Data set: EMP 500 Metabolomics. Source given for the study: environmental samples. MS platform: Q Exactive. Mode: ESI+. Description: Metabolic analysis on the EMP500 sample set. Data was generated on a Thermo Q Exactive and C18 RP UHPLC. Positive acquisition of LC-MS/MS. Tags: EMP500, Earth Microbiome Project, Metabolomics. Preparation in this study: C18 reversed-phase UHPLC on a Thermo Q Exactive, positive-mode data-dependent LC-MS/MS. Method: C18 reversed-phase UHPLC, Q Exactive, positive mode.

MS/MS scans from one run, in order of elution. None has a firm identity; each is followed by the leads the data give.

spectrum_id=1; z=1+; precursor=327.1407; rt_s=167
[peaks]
89.060 [28] <C4H9O2+>
95.085 [7] <C7H11+>
133.086 [15] <C6H13O3+>
209.078 [20] <C9H14NaO4+>
223.094 [8] <C10H16NaO4+>
227.089 [23] <C9H16NaO5+>
241.105 [15] <C10H18NaO5+ (loss of C4H6O2)>
273.184 [6]
291.193 [15]
327.141 [100] <C14H24NaO7+ (precursor)>
END
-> Likely formula C14H24O7 ([M+Na]+, ion C14H24NaO7+).

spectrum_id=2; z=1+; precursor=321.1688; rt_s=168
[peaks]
55.055 [17] <C4H7+>
69.034 [41] <C4H5O+>
69.070 [17] <C5H9+>
83.049 [48] <C5H7O+>
87.044 [37] <C4H7O2+>
101.060 [100] <C5H9O2+>
105.055 [18] <C4H9O3+>
115.075 [24] <C6H11O2+>
304.191 [22]
321.167 [30] <C18H25O5+ (precursor)>
END
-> Tentative composition C18H25O5+.

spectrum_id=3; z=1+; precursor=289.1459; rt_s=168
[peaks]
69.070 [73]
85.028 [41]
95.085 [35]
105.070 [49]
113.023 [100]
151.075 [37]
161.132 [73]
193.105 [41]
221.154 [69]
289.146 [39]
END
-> Tentative formulas, best first: C14H25O4S+ (score 0.86, explains 95%). Top candidate: [M+H]+ of C14H24O4S. Under C14H25O4S+: peaks explained: 221.154 C14H21O2+, 193.105 C12H17S+, 161.132 C12H17+, 151.075 C9H11O2+, 113.023 C5H5O3+, 105.070 C8H9+, 95.085 C7H11+, 85.028 C4H5O2+, 69.070 C5H9+.

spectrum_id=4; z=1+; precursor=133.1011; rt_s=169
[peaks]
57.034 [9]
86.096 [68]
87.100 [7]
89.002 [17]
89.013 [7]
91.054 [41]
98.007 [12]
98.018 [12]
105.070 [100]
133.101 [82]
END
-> Precursor loses C2H4 to 105.070, C3H6 to 91.054. Low-mass fragments fit 105.070 C8H9+, 91.054 C7H7+.

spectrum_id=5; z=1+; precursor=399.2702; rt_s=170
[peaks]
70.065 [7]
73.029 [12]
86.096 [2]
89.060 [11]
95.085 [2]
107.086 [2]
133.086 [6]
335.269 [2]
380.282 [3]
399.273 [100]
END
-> Low-mass fragments fit 107.086 C8H11+, 95.085 C7H11+, 89.060 C4H9O2+, 86.096 C5H12N+, 73.029 C3H5O2+, 70.065 C4H8N+.

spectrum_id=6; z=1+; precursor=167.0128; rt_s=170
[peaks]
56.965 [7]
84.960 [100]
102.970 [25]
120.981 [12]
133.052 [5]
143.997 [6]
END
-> Likely inorganic or metal-containing ion.

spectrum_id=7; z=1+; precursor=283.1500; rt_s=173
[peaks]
57.070 [7] <C4H9+>
89.060 [45] <C4H9O2+>
133.086 [22] <C6H13O3+>
139.075 [8] <C8H11O2+>
142.086 [20]
163.075 [15] <C10H11O2+>
181.086 [100] <C10H13O3+>
237.148 [84]
239.149 [7]
283.150 [11] <C13H24NaO5+ (precursor)>
END
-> Tentative composition C13H24NaO5+. This ion alone may not settle the call.

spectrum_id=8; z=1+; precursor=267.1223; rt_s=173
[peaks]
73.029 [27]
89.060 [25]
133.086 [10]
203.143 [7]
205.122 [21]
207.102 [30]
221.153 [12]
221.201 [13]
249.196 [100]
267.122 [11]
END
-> Tentative composition C14H19O5+.

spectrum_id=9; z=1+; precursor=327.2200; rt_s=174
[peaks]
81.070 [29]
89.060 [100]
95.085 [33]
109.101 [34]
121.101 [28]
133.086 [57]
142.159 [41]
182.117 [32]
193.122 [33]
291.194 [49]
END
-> Low-mass fragments fit 142.159 C9H20N+, 121.101 C9H13+, 109.101 C8H13+, 95.085 C7H11+, 89.060 C4H9O2+, 81.070 C6H9+.

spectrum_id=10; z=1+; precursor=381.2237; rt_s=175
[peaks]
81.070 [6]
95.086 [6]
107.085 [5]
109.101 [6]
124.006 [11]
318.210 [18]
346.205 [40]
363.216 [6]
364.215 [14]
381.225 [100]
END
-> Ion formula C21H33O6+; adduct and structure open. This scan alone may not settle the call.

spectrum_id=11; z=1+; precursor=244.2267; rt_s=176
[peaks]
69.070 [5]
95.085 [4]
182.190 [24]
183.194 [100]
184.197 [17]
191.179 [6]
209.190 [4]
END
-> Ion formula C14H30NO2+; adduct and structure open.

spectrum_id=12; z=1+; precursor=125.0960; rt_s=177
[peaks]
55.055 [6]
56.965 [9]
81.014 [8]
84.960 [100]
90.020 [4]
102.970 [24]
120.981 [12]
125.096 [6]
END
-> Ion formula C8H13O+; adduct and structure open. This scan alone may not settle the call. Much of the strong signal is not assigned to this ion.

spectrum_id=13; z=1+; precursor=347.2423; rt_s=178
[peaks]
67.055 [16] <C5H7+>
81.070 [26] <C6H9+>
95.085 [25] <C7H11+>
107.085 [16] <C8H11+>
109.101 [21] <C8H13+>
121.101 [22] <C9H13+>
133.101 [15] <C10H13+>
275.200 [73] <C18H27O2+ (loss of H8O4)>
285.101 [31]
293.210 [100] <C18H29O3+ (loss of 3 H2O)>
END
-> Likely formula C18H34O6 ([M+H]+, ion C18H35O6+). Class: Fatty Acyls.
Ranked candidates for C18H34O6 [M+H]+: Phloionic acid, O=C(O)CCCCCCCC(O)C(O)CCCCCCCC(=O)O (0.30) | none of these (0.70)

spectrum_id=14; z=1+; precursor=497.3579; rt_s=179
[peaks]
151.039 [3] <C8H7O3+>
237.160 [5] <C13H21N2O2+>
361.250 [3]
365.243 [6] <C20H33N2O4+>
379.259 [7] <C21H35N2O4+>
443.325 [2] <C27H43N2O3+ (loss of 3 H2O)>
461.339 [15] <C27H45N2O4+ (loss of 2 H2O)>
479.349 [30] <C27H47N2O5+ (loss of H2O)>
480.352 [4]
497.359 [100] <C27H49N2O6+ (precursor)>
END
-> Tentative composition C27H49N2O6+. This scan alone may not settle the call.

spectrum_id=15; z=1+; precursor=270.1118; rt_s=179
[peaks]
93.070 [9] <C7H9+ (*Cc1ccccc1)>
95.086 [10] <C7H11+>
105.034 [100] <C7H5O+ benzoyl>
120.081 [25] <C8H10N+ phenylalanine immonium>
151.112 [32]
155.070 [22] <C8H11O3+>
205.122 [10]
211.133 [17]
224.107 [13] <C15H14NO+ (loss of CH2O2)>
251.128 [13]
END
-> [M+H]+ of C16H15NO3, probably N-Benzoyl-l-phenylalanine, O=C(NC(Cc1ccccc1)C(=O)O)c1ccccc1.
Ranked candidates for C16H15NO3 [M+H]+: N-Benzoyl-l-phenylalanine, O=C(NC(Cc1ccccc1)C(=O)O)c1ccccc1 (0.79) | none of these (0.21)
